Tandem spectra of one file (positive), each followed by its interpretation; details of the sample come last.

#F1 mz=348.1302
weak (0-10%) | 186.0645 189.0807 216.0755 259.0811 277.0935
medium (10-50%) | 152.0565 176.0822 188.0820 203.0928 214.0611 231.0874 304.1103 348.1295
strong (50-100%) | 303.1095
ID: Tentative composition C15H18N5O5+. Retention 29 s.
Peaks:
  152.0565 C5H6N5O+
  176.0822 C9H10N3O+
  188.0820 C10H10N3O+
  203.0928 C10H11N4O+
  214.0611 C11H8N3O2+
  231.0874 C11H11N4O2+
  277.0935 C12H13N4O4+
  303.1095 C14H15N4O4+
  348.1295 C15H18N5O5+ precursor

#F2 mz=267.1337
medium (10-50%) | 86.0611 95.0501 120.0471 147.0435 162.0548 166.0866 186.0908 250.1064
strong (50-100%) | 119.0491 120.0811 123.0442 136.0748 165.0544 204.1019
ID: Tentatively 2-(4-aminobutanoylamino)-3-(4-hydroxyphenyl)propanoic acid, NCCCC(=O)NC(Cc1ccc(O)cc1)C(=O)O (C13H18N2O4, [M+H]+). Class: Carboxylic acids and derivatives. Retention 33 s.
Peaks:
  95.0501 C6H7O+
  119.0491 C8H7O+
  120.0811 C8H10N+
  123.0442 C7H7O2+
  136.0748 C8H10NO+
  147.0435 C9H7O2+
  162.0548 C9H8NO2+
  165.0544 C9H9O3+
  166.0866 C9H12NO2+
  186.0908 C12H12NO+
  204.1019 C12H14NO2+
Candidates, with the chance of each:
  2-(4-aminobutanoylamino)-3-(4-hydroxyphenyl)propanoic acid, NCCCC(=O)NC(Cc1ccc(O)cc1)C(=O)O as [M+H]+ 0.52
  2-(but-2-enoylamino)-3-(4-hydroxyphenyl)propanoic acid, CC=CC(=O)NC(Cc1ccc(O)cc1)C(=O)O as [M+NH4]+ 0.05
  O=C(NC(Cc1ccc(O)cc1)C(=O)O)C1CC1 as [M+NH4]+ 0.05
  not listed 0.38

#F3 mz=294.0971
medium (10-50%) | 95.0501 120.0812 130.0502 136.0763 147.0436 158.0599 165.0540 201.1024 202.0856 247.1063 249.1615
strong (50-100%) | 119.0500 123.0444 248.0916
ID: Likely formula C14H15NO6 ([M+H]+, ion C14H16NO6+). Class: Carboxylic acids and derivatives. Retention 36 s.
Peaks:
  95.0501 C6H7O+
  119.0500 C8H7O+
  120.0812 C8H10N+
  123.0444 C7H7O2+
  130.0502 C5H8NO3+
  136.0763 C8H10NO+
  147.0436 C9H7O2+
  158.0599 C10H8NO+
  165.0540 C9H9O3+
  202.0856 C12H12NO2+
  248.0916 C13H14NO4+
Candidates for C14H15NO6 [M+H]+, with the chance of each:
  O=C(O)C1CC(=O)N(C(Cc2ccc(O)cc2)C(=O)O)C1 0.22
  O=C(O)C1CCC(=O)N1C(Cc1ccc(O)cc1)C(=O)O (in silico) 0.15
  not listed 0.63

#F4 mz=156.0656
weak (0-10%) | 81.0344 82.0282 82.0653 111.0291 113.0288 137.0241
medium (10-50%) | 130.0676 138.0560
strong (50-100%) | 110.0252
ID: Mass differences fit H2O to 138.0560. Fragments with one fitting formula: 82.0653 C5H8N+, 82.0282 C4H4NO+. Formula: undetermined. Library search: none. Retention 38 s.

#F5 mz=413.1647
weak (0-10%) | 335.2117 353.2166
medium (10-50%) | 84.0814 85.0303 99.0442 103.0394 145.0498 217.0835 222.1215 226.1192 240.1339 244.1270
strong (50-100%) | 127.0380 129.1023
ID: Likely formula C17H24N4O8 ([M+H]+, ion C17H25N4O8+). A better scan would help confirm this. Retention 41 s.
Peaks:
  84.0814 C5H10N+
  99.0442 C5H7O2+
  103.0394 C4H7O3+
  127.0380 C4H5N3O2+•
  129.1023 C6H13N2O+
  145.0498 C6H9O4+
  226.1192 C10H16N3O3+
  240.1339 C11H18N3O3+

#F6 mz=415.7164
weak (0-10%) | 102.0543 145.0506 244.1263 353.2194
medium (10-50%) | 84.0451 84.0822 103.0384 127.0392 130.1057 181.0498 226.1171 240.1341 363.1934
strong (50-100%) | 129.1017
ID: Fragments with one fitting formula: 127.0392 C6H7O3+, 103.0384 C4H7O3+, 84.0451 C4H6NO+. Formula: undetermined. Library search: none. Retention 42 s.

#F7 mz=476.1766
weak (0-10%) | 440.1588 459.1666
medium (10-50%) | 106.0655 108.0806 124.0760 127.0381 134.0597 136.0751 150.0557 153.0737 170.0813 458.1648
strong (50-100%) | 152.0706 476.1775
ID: [M+H]+ of C20H29NO12; a weak lead is Cc1ncc(COC2OC(COC(=O)CC(C)(O)CC(=O)O)C(O)C(O)C2O)c(CO)c1O or something close to it. Retention 43 s.
Peaks:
  106.0655 C7H8N+
  108.0806 C7H10N+
  124.0760 C7H10NO+
  127.0381 C6H7O3+
  134.0597 C8H8NO+
  136.0751 C8H10NO+
  150.0557 C8H8NO2+
  152.0706 C8H10NO2+
  170.0813 C8H12NO3+
  458.1648 C20H28NO11+
  476.1775 C20H30NO12+ precursor
Candidates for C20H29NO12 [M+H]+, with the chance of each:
  Cc1ncc(COC2OC(COC(=O)CC(C)(O)CC(=O)O)C(O)C(O)C2O)c(CO)c1O 0.23
  not listed 0.77

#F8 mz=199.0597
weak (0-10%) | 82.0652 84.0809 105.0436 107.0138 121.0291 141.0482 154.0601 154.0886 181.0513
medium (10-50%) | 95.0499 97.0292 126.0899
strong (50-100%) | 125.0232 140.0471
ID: [M+H]+ of C9H10O5; probably Syringic acid, COc1cc(C(=O)O)cc(OC)c1O or a near isomer. Class: Benzene and substituted derivatives. Retention 62 s.
Peaks:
  95.0499 C6H7O+
  97.0292 C5H5O2+
  121.0291 C7H5O2+
  125.0232 C6H5O3+
  140.0471 C7H8O3+•
Candidates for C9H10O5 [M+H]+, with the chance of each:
  Syringic acid, COc1cc(C(=O)O)cc(OC)c1O 0.36
  not listed 0.64

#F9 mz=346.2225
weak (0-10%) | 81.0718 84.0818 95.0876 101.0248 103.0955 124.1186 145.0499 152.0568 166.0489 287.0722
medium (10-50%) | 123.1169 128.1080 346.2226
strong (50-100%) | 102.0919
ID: Tentative composition C17H32NO6+. This spectrum alone may not be enough to confirm it. Retention 74 s.
Peaks:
  102.0919 C5H12NO+
  123.1169 C9H15+
  128.1080 C7H14NO+
  145.0499 C6H9O4+
  346.2226 C17H32NO6+ precursor
Candidates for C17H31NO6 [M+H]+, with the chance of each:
  CC1(C)CC(O)CC(C)(C)N1CCOC(=O)CCC(=O)OCCO (in silico) 0.12
  COC(=O)CC(OCCN1C(C)(C)CC(O)CC1(C)C)C(=O)OC 0.04
  not listed 0.84

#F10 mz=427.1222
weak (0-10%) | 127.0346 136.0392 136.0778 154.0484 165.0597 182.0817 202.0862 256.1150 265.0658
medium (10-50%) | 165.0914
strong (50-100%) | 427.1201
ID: Composition C17H24NaO11+; not identified further. This ion alone may not settle the call. Retention 79 s.

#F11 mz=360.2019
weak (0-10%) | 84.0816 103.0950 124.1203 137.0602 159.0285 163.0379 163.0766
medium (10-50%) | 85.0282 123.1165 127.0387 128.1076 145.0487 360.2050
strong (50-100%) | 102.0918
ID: Likely formula C17H29NO7 ([M+H]+, ion C17H30NO7+). A better scan would help confirm this. Retention 82 s.
Peaks:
  84.0816 C5H10N+
  85.0282 C4H5O2+
  102.0918 C5H12NO+
  123.1165 C9H15+
  127.0387 C6H7O3+
  128.1076 C7H14NO+
  137.0602 C8H9O2+
  145.0487 C6H9O4+
  159.0285 C6H7O5+
  360.2050 C17H30NO7+ precursor
Candidates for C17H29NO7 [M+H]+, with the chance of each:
  CC1(C)CC(OC(=O)CC(CC(=O)O)C(=O)O)CC(C)(C)N1CCO (in silico) 0.11
  not listed 0.89

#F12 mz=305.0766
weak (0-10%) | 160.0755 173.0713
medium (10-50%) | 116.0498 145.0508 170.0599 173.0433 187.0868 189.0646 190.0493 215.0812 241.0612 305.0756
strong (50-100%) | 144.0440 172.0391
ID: [M+H]+ of C14H12N2O6; a weak lead is 2-(2-oxo-1,2-dihydroquinoline-4-carboxamido)succinic acid, O=C(O)CC(NC(=O)c1cc(O)nc2ccccc12)C(=O)O or something close to it. Class: Carboxylic acids and derivatives. Retention 92 s.
Peaks:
  116.0498 C8H6N+
  144.0440 C9H6NO+
  160.0755 C10H10NO+
  170.0599 C11H8NO+
  172.0391 C10H6NO2+
  173.0713 C10H9N2O+
  187.0868 C11H11N2O+
  190.0493 C10H8NO3+
  215.0812 C12H11N2O2+
  241.0612 C13H9N2O3+
  305.0756 C14H13N2O6+ precursor
Candidates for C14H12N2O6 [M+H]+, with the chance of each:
  2-(2-oxo-1,2-dihydroquinoline-4-carboxamido)succinic acid, O=C(O)CC(NC(=O)c1cc(O)nc2ccccc12)C(=O)O 0.30
  not listed 0.70

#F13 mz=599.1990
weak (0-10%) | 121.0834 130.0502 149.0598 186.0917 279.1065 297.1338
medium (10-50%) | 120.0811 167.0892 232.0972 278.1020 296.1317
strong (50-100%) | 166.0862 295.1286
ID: Fragments with one fitting formula: 130.0502 C5H8NO3+, 120.0811 C8H10N+. Formula: undetermined. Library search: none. Retention 92 s.

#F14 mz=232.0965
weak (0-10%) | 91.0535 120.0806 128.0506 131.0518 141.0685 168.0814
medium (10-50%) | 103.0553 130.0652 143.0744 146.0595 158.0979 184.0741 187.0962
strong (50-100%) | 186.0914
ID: Tentative composition C13H14NO3+. This ion alone may not settle the call. Retention 92 s.
Peaks:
  91.0535 C7H7+
  120.0806 C8H10N+
  130.0652 C9H8N+
  146.0595 C9H8NO+
  168.0814 C12H10N+
  186.0914 C12H12NO+

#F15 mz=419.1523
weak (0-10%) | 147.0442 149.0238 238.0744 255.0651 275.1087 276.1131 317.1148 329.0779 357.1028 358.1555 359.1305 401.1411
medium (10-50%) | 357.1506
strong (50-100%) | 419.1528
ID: Likely formula C16H28O11 ([M+Na]+, ion C16H28NaO11+). Retention 117 s.

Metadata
Source given for the study: food metagenome
Mass spectrometer: maXis
Material: beverage
Method: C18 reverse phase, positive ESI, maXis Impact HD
Extract: ethanol-water
Data set: GFOP - Food - Plate1-26;28
Repository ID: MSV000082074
